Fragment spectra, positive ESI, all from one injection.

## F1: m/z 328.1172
86.0967 4
236.0713 13 C15H10NO2+ loss of C3H8O3
268.0615 10
268.0992 7
296.0906 100 C17H14NO4+ loss of CH4O
297.0959 16
ID: Tentative composition C18H18NO5+. A better scan would help confirm this. Retention 168 s.

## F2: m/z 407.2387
86.0983 10
128.1069 100 C7H14NO+
156.0656 9 C7H10NO3+
164.1070 6 C10H14NO+
174.1133 15
210.0789 6
212.1256 6
225.0616 6
230.1047 7
230.1386 15 C11H20NO4+
245.1851 7 C12H25N2O3+
287.1987 15
323.2010 5
388.1954 10
ID: Tentative composition C18H35N2O8+. A better scan would help confirm this. Retention 193 s.

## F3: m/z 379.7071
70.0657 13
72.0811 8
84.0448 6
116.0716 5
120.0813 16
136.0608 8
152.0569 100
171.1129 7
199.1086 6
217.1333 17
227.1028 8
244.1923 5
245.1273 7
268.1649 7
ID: Fragments with one fitting formula: 120.0813 C8H10N+, 84.0448 C4H6NO+, 72.0811 C4H10N+, 70.0657 C4H8N+. Formula: undetermined. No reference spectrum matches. Retention 190 s.

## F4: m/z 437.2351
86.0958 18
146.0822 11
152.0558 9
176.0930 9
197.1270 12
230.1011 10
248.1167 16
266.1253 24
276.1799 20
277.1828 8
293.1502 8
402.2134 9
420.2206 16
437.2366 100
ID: Fragments with one fitting formula: 86.0958 C5H12N+. Formula: undetermined. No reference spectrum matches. Retention 159 s.

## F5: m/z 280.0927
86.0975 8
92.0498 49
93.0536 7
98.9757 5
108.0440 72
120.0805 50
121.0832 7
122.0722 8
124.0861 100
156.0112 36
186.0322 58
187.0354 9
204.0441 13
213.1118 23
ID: Fragments with one fitting formula: 124.0861 C6H10N3+, 120.0805 C8H10N+, 92.0498 C6H6N+. Formula: undetermined. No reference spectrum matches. Retention 159 s.

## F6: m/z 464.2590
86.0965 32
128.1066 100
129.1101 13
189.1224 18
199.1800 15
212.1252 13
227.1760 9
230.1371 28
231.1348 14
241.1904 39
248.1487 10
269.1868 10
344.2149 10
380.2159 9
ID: Fragments with one fitting formula: 86.0965 C5H12N+. Formula: undetermined. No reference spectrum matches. Retention 184 s.

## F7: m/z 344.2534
72.0813 14 C4H10N+
74.0600 9 C3H8NO+
86.0960 100 C5H12N+
132.1011 16 C6H14NO2+
185.1629 45
187.1427 29 C9H19N2O2+
199.1802 8 C11H23N2O+
211.0837 15
213.1601 7 C11H21N2O2+
233.1475 11
238.0840 11
245.1869 10
297.0948 12
310.1083 9
ID: Tentatively Val-Ile-Ile, CCC(C)C(NC(=O)C(NC(=O)C(N)C(C)C)C(C)CC)C(=O)O or a related isomer (C17H33N3O4, [M+H]+). Retention 158 s.

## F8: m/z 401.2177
116.0709 43 C5H10NO2+
127.0854 20 C6H11N2O+
130.0652 35 C9H8N+
136.0767 18
144.0804 19 C10H10N+
159.0915 75 C10H11N2+
170.0615 17
186.1278 49 C13H16N+
187.0863 54 C11H11N2O+
187.1299 14
213.1386 42 C14H17N2+
241.1326 44 C15H17N2O+
258.1600 100 C15H20N3O+
259.1636 17
ID: Likely CC(C)C(NC(=O)C(N)Cc1c[nH]c2ccccc12)C(=O)N1CCCC1C(=O)O or a close isomer (C21H28N4O4, [M+H]+). Class: Carboxylic acids and derivatives. Retention 161 s.
Chance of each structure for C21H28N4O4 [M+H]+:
  CC(C)C(NC(=O)C(N)Cc1c[nH]c2ccccc12)C(=O)N1CCCC1C(=O)O 73%
  none of these 27%

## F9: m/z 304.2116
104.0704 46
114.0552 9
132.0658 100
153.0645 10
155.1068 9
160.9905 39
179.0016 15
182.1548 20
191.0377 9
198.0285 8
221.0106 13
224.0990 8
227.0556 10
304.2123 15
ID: Fragments with one fitting formula: 155.1068 C9H15O2+, 132.0658 C5H10NO3+, 114.0552 C5H8NO2+, 104.0704 C4H10NO2+. Formula: undetermined. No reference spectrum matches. Retention 191 s.

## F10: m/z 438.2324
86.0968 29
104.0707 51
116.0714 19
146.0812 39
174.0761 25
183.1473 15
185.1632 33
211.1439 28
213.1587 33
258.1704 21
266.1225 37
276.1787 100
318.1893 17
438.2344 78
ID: Losses from the precursor: C6H10O5 to 276.1787, C6H12O6 to 258.1704. Fragments with one fitting formula: 146.0812 C6H12NO3+, 104.0707 C4H10NO2+, 86.0968 C5H12N+. Formula: undetermined. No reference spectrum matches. Retention 176 s.

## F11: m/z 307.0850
93.0343 21
96.0667 27
120.0446 36 C7H6NO+
123.0786 32 C6H9N3+•
124.0863 61 C6H10N3+
136.0387 31 C7H6NO2+
148.0512 21 C9H8O2+•
184.0057 36 C7H6NO3S+
186.0333 100 C6H8N3O2S+
210.0548 15
238.0861 71
241.1081 38 C13H13N4O+ loss of H2O2S
282.0747 33
307.0860 87 precursor
ID: Tentatively Cc1cc(C)nc(NS(=O)(=O)c2ccc(NC=O)cc2)n1 (C13H14N4O3S, [M+H]+). Class: Benzene and substituted derivatives. Retention 153 s.
Chance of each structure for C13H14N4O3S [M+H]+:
  Cc1cc(C)nc(NS(=O)(=O)c2ccc(NC=O)cc2)n1 55%
  formylsulfamethin, Cc1cc(NS(=O)(=O)c2ccc(NC=O)cc2)nc(C)n1 3%
  none of these 42%

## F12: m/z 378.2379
72.0815 19 C4H10N+
86.0973 73
116.0706 14 C5H10NO2+
120.0801 99 C8H10N+
136.0598 25 C4H10NO4+
136.0759 16 C8H10NO+
152.0565 30
166.0847 16
185.1642 100 C10H21N2O+
186.1674 11
212.1019 11 C9H14N3O3+
233.1624 18
265.1572 13 C19H21O+
279.1722 11 C18H21N3+•
ID: Tentatively Leu-Val-Phe, CC(C)CC(N)C(=O)NC(C(=O)NC(Cc1ccccc1)C(=O)O)C(C)C or a related isomer (C20H31N3O4, [M+H]+). Retention 168 s.

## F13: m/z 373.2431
86.0969 81 C5H12N+
120.0808 26 C8H10N+
131.1173 25 C6H15N2O+
132.1017 16 C6H14NO2+
197.1272 49 C10H17N2O2+
215.1395 21 C10H19N2O3+
238.0858 36
242.1502 46 C11H20N3O3+
243.1317 36
244.1655 20 C11H22N3O3+
282.0751 39
296.0907 100
297.0938 29
310.1070 50
ID: Tentative composition C17H33N4O5+. Retention 160 s.

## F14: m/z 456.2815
86.0965 60 C5H12N+
116.0697 16 C5H10NO2+
128.1069 10 C7H14NO+
131.1178 20 C6H15N2O+
136.0752 100 C8H10NO+
183.1119 11 C9H15N2O2+
200.1379 15 C9H18N3O2+
211.0865 8 C13H11N2O+
215.1390 27 C10H19N2O3+
225.1232 17 C11H17N2O3+
228.1362 12
229.1544 8 C11H21N2O3+
242.1495 62 C11H20N3O3+
249.1598 29 C14H21N2O2+
ID: Likely formula C21H37N5O6 ([M+H]+, ion C21H38N5O6+). Retention 154 s.

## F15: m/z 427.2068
114.0921 20
120.0810 100 C8H10N+
121.0851 19
134.0955 12 C9H12N+
162.0914 96 C10H12NO+
163.0948 21
166.0866 18 C9H12NO2+
201.1255 13
235.1080 12 C12H15N2O3+
261.1551 15
265.1571 16 C19H21O+
283.1659 22 C14H23N2O4+
307.1642 38 C16H23N2O4+
343.1647 12 C19H23N2O4+ loss of CH8O4
ID: Likely formula C20H30N2O8 ([M+H]+, ion C20H31N2O8+). Class: Carboxylic acids and derivatives. A better scan would help confirm this. Retention 185 s.

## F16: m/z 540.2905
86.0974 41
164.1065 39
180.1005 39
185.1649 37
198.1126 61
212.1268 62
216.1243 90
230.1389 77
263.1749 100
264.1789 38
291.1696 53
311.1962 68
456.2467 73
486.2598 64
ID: Losses from the precursor: 3 H2O to 486.2598. Formula: undetermined. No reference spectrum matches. Retention 171 s.

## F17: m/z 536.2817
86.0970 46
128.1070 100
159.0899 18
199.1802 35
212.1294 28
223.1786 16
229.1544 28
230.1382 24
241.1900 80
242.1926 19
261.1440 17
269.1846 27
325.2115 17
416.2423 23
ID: Fragments with one fitting formula: 128.1070 C7H14NO+, 86.0970 C5H12N+. Formula: undetermined. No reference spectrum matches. Retention 186 s.

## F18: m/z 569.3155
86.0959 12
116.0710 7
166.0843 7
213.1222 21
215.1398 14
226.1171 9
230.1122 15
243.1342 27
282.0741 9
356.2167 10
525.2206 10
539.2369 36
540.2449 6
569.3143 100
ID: Fragments with one fitting formula: 116.0710 C5H10NO2+, 86.0959 C5H12N+. Formula: undetermined. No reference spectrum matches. Retention 176 s.

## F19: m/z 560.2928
86.0965 100 C5H12N+
128.1090 24
143.1181 39 C7H15N2O+
169.0965 23 C8H13N2O2+
171.1125 69 C8H15N2O2+
215.1382 24 C10H19N2O3+
229.1169 25 C10H17N2O4+
241.0816 31 C10H13N2O5+
242.1497 50 C11H20N3O3+
243.1320 43
245.1123 55 C10H17N2O5+
259.0923 48 C10H15N2O6+
277.1023 34 C10H17N2O7+
300.1541 27 C13H22N3O5+
ID: Tentative composition C24H42N5O10+. Retention 150 s.

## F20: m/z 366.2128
136.0613 100 C5H6N5+
137.0447 7 C5H5N4O+
137.0633 9
152.0555 11 C5H6N5O+
330.1928 7 C17H24N5O2+ loss of 2 H2O
348.2020 8 C17H26N5O3+ loss of H2O
366.2120 17 precursor
ID: Tentative composition C17H28N5O4+. Retention 196 s.

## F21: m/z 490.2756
86.0970 37 C5H12N+
114.0911 65 C6H12NO+
116.0708 61 C5H10NO2+
120.0799 27 C8H10N+
128.1063 58 C7H14NO+
172.0966 45 C8H14NO3+
185.1645 38 C10H21N2O+
201.1228 42 C9H17N2O3+
213.1588 32 C11H21N2O2+
216.1220 28 C10H18NO4+
227.1749 100 C12H23N2O2+
234.1334 32 C10H20NO5+
255.1691 45 C13H23N2O3+
311.1987 27 C21H27O2+
ID: Likely formula C22H39N3O9 ([M+H]+, ion C22H40N3O9+). Class: Carboxylic acids and derivatives. A better scan would help confirm this. Retention 187 s.

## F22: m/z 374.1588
70.0650 12 C4H8N+
86.0965 21 C5H12N+
120.0813 28 C8H10N+
185.0923 11
197.1269 13
215.1383 13
238.0845 30 C15H12NO2+
243.1331 19
282.0743 27
296.0909 100 C17H14NO4+ loss of C3H10O2
297.0951 19
310.1080 47 C18H16NO4+ loss of C2H8O2
342.1338 15 C19H20NO5+ loss of CH4O
374.1628 15 precursor
ID: Tentative composition C20H24NO6+. A better scan would help confirm this. Retention 165 s.
Chance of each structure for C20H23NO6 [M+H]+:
  COCOc1c(OC)ccc2[nH]c(-c3cc(OC)c(OC)c(OC)c3)cc12 12%
  COCOc1c(OC)ccc2cc(-c3cc(OC)c(OC)c(OC)c3)[nH]c12 8%
  COC(=O)C1=C(C)N(C)C(C)=C(C(=O)OC)C1c1ccc(C(=O)OC)cc1 6%
  none of these 74%

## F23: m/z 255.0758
114.9471 5
131.9520 6
132.9573 9
136.0601 7
142.9530 21
155.9741 9
167.0608 5 C11H7N2+ loss of C3H4O3
168.0679 14 C11H8N2+•
173.9619 5
183.0906 9 C12H11N2+ loss of C2O3
196.0625 60 C12H8N2O+•
211.0858 100 C13H11N2O+ loss of CO2
212.0891 18
255.0752 35 precursor
ID: Likely formula C14H10N2O3 ([M+H]+, ion C14H11N2O3+). Retention 167 s.

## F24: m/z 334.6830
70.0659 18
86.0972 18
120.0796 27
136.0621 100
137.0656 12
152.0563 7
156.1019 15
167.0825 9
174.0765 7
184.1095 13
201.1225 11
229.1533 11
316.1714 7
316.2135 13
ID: Fragments with one fitting formula: 120.0796 C8H10N+, 70.0659 C4H8N+. Formula: undetermined. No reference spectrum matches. Retention 180 s.

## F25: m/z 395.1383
86.0963 28 C5H12N+
91.0557 19
108.0450 24 C6H6NO+
116.0709 19 C5H10NO2+
120.0808 40 C8H10N+
124.0863 42 C6H10N3+
136.0755 100 C8H10NO+
156.0109 69 C6H6NO2S+
186.0321 60 C6H8N3O2S+
204.0441 25
208.0971 28 C11H14NO3+
213.1227 32 C10H17N2O3+
272.0600 26 C14H12N2O2S+•
395.1375 100 precursor
ID: Tentative composition C17H23N4O5S+. Retention 152 s.

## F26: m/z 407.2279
84.0447 23 C4H6NO+
86.0974 62
120.0806 90 C8H10N+
129.0640 79
136.0748 29 C8H10NO+
166.0852 41 C9H12NO2+
169.1320 29
188.0691 21
196.1435 74 C10H18N3O+
197.1275 100 C10H17N2O2+
199.1790 18 C11H23N2O+
214.1538 39 C10H20N3O2+
215.1397 28 C10H19N2O3+
231.1127 29 C13H15N2O2+
ID: Tentatively Gln-Leu-Phe, CC(C)CC(NC(=O)C(N)CCC(N)=O)C(=O)NC(Cc1ccccc1)C(=O)O or a related isomer (C20H30N4O5, [M+H]+). Class: Polypeptides. Retention 163 s.
Chance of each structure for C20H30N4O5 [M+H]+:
  Gln-Leu-Phe, CC(C)CC(NC(=O)C(N)CCC(N)=O)C(=O)NC(Cc1ccccc1)C(=O)O 23%
  Gln-Ile-Phe, CCC(C)C(NC(=O)C(N)CCC(N)=O)C(=O)NC(Cc1ccccc1)C(=O)O 11%
  none of these 66%

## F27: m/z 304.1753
86.0611 16
104.0714 15
114.0558 6
132.0654 100 C5H10NO3+
154.1230 7 C9H16NO+
160.9910 23
179.0014 10
182.1527 13 C11H20NO+
191.0658 8
227.0580 10
238.0860 7
245.0700 9
258.1702 30 C13H24NO4+ loss of CH2O2
286.1610 8
ID: Tentative composition C14H26NO6+. Retention 195 s.

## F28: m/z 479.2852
86.0962 36 C5H12N+
101.0711 10 C4H9N2O+
120.0794 9
128.1082 18
136.0769 23
166.0871 9
173.1272 100 C8H17N2O2+
174.1303 10
185.1645 6 C10H21N2O+
188.0711 11 C11H10NO2+
201.1226 40 C9H17N2O3+
241.1930 10 C18H25+
249.1598 9 C14H21N2O2+
279.1704 21 C15H23N2O3+
ID: Likely formula C24H38N4O6 ([M+H]+, ion C24H39N4O6+). Retention 184 s.

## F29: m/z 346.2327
74.0603 10 C3H8NO+
86.0966 100 C5H12N+
132.1023 17 C6H14NO2+
142.1214 31 C8H16NO+
164.0536 19
172.1343 17
185.1658 32
187.1443 83 C9H19N2O2+
188.1483 13
199.1802 25 C11H23N2O+
215.1388 15 C10H19N2O3+
233.1497 58 C10H21N2O4+
238.0866 16
330.1968 10
ID: Tentatively Thr-Leu-Ile, CCC(C)C(NC(=O)C(CC(C)C)NC(=O)C(N)C(C)O)C(=O)O or a related isomer (C16H31N3O5, [M+H]+). Retention 155 s.

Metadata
Organism: Pseudomonas aeruginosa
Mass spectrometer: impact
Run details: strain: PAO1; time: 72 h; porcine gastric mucin % w/v: 0.5; setting: static 24-well plate, 37 C; medium: Soothill artificial sputum medium
Project: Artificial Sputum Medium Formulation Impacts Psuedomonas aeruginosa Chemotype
